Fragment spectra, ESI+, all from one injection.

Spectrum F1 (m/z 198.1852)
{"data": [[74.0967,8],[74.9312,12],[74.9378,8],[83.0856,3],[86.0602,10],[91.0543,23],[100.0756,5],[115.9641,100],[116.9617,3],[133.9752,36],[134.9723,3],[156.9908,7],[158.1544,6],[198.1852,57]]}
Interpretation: Composition C12H24NO+; not identified further. This scan alone may not settle the call. Much of the strong signal is not assigned to this ion. It comes off at 395 s.

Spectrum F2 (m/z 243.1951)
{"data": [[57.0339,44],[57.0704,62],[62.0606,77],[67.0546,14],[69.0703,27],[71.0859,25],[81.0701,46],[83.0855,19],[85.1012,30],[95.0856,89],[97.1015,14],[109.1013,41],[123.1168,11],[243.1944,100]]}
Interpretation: Tentatively the lipid MG 11:0 (C14H28O4, [M+H-H2O]+). It comes off at 396 s.
Peak assignments: 57.0339 C3H5O+; 57.0704 C4H9+; 67.0546 C5H7+; 69.0703 C5H9+; 71.0859 C5H11+; 81.0701 C6H9+; 83.0855 C6H11+; 85.1012 C6H13+; 95.0856 C7H11+; 97.1015 C7H13+; 109.1013 C8H13+; 123.1168 C9H15+; 243.1944 C14H27O3+ precursor

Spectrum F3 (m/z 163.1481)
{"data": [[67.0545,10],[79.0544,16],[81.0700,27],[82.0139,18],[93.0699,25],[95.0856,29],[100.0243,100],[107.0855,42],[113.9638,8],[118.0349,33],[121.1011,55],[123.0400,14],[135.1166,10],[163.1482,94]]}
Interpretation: Composition C12H19+; not identified further. It comes off at 398 s.
Peak assignments: 67.0545 C5H7+; 79.0544 C6H7+; 81.0700 C6H9+; 93.0699 C7H9+; 95.0856 C7H11+; 107.0855 C8H11+; 121.1011 C9H13+; 135.1166 C10H15+; 163.1482 C12H19+ precursor

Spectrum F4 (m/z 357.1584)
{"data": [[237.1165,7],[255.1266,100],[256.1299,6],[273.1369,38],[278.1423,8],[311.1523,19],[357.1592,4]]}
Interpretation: Losses from the precursor: CH2O2 to 311.1523. Tentative formulas, best first: C15H25N4O4S+ (81% of fragment height). It comes off at 398 s.

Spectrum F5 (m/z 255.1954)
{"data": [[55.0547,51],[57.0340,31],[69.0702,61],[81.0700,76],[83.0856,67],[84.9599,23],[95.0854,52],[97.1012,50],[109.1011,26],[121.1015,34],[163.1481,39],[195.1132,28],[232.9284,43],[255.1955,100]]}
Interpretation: [M+H-H2O]+ of C15H28O4; a weak lead is 14-methoxy-14-oxotetradecanoic acid, COC(=O)CCCCCCCCCCCCC(=O)O or something close to it. It comes off at 399 s.
Peak assignments: 55.0547 C4H7+; 57.0340 C3H5O+; 69.0702 C5H9+; 81.0700 C6H9+; 83.0856 C6H11+; 95.0854 C7H11+; 97.1012 C7H13+; 109.1011 C8H13+; 121.1015 C9H13+; 163.1481 C12H19+; 255.1955 C15H27O3+ precursor
Chance of each structure for C15H28O4 [M+H-H2O]+: 14-methoxy-14-oxotetradecanoic acid, COC(=O)CCCCCCCCCCCCC(=O)O (0.37); something else (0.63)

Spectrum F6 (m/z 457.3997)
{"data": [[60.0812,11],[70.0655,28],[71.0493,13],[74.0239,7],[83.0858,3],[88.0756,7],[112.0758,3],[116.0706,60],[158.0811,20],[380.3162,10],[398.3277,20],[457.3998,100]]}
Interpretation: Losses from the precursor: C3H9N to 398.3277. Tentative formulas, best first: C26H53N2O4+ (81% of fragment height). The first would be C26H52N2O4 as [M+H]+. Assuming C26H53N2O4+: assigned ions: 398.3277 C23H44NO4+, 380.3162 C23H42NO3+, 158.0811 C7H12NO3+, 116.0706 C5H10NO2+, 112.0758 C6H10NO+, 88.0756 C4H10NO+, 83.0858 C6H11+, 74.0239 C2H4NO2+, 71.0493 C4H7O+, 70.0655 C4H8N+, 60.0812 C3H10N+. It comes off at 400 s.

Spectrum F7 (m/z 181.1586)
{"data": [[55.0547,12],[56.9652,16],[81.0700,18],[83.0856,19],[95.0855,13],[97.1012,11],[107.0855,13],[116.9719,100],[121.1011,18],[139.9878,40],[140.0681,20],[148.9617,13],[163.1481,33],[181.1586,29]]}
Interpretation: Composition C12H21O+; not identified further. Much of the strong signal is not assigned to this ion. It comes off at 401 s.

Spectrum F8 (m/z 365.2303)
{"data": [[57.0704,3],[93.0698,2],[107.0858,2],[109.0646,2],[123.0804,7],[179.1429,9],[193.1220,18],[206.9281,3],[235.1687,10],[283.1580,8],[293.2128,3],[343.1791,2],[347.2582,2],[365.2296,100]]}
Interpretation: By mass alone: 123.0804 C8H11O+, 109.0646 C7H9O+, 107.0858 C8H11+, 93.0698 C7H9+, 57.0704 C4H9+. It comes off at 402 s.

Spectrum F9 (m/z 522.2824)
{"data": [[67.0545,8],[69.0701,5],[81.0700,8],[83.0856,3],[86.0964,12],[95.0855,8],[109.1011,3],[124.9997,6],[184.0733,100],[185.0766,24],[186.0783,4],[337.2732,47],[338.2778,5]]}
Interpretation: Tentatively the lipid LPS 18:2 (C24H44NO9P, [M+H]+). It comes off at 404 s.
Peak assignments: 67.0545 C5H7+; 69.0701 C5H9+; 81.0700 C6H9+; 86.0964 C5H12N+; 95.0855 C7H11+; 124.9997 C2H6O4P+; 184.0733 C5H15NO4P+; 337.2732 C21H37O3+

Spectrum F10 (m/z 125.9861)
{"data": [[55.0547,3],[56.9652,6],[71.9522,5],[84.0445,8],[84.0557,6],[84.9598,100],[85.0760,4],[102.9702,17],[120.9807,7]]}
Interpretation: Reads as calcium adduct ion (CaC3H4NO2+). It comes off at 404 s.

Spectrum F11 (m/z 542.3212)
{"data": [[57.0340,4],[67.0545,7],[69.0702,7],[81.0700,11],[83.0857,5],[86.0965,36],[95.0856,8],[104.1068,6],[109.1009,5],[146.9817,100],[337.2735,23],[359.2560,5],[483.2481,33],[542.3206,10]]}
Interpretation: Likely the lipid LPC 18:2 (C26H50NO7P, [M+Na]+). It comes off at 406 s.
Peak assignments: 67.0545 C5H7+; 69.0702 C5H9+; 81.0700 C6H9+; 83.0857 C6H11+; 86.0965 C5H12N+; 95.0856 C7H11+; 104.1068 C5H14NO+; 109.1009 C8H13+; 146.9817 C2H5NaO4P+; 337.2735 C21H37O3+; 359.2560 C21H36NaO3+; 483.2481 C23H41NaO7P+; 542.3206 C26H50NNaO7P+ precursor

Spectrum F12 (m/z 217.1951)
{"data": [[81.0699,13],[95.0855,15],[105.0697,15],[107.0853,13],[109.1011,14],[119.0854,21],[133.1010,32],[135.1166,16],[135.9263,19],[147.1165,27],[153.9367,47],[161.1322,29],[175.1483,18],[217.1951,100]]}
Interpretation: Composition C16H25+; not identified further. It comes off at 406 s.
Peak assignments: 81.0699 C6H9+; 95.0855 C7H11+; 105.0697 C8H9+; 107.0853 C8H11+; 109.1011 C8H13+; 119.0854 C9H11+; 133.1010 C10H13+; 135.1166 C10H15+; 147.1165 C11H15+; 161.1322 C12H17+; 175.1483 C13H19+; 217.1951 C16H25+ precursor

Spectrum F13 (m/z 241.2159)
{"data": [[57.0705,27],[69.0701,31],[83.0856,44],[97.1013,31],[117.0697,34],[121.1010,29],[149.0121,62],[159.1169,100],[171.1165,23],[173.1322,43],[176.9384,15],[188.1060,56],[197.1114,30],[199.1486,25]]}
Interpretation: Likely formula C15H28O2 ([M+H]+, ion C15H29O2+). Much of the strong signal is not assigned to this ion. It comes off at 406 s.

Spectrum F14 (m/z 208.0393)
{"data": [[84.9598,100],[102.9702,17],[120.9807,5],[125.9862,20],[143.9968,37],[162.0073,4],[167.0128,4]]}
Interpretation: Reads as calcium adduct ion (CaC7H10N3O2+). It comes off at 407 s.

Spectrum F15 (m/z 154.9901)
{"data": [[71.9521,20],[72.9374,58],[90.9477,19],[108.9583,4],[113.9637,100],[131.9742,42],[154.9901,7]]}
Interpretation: Reads as inorganic or metal-containing ion. It comes off at 407 s.

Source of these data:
Sample origin: Escherichia coli
MS platform: Q Exactive
Preparation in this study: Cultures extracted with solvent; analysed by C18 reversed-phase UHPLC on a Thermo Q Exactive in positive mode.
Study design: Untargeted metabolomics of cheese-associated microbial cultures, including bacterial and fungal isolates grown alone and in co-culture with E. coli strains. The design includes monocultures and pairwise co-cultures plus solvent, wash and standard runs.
Method: C18 RP-UHPLC positive, Q Exactive
Study: cheese cultures - Jan 2018
Keywords: cheese, bacteria, fungi, untargeted
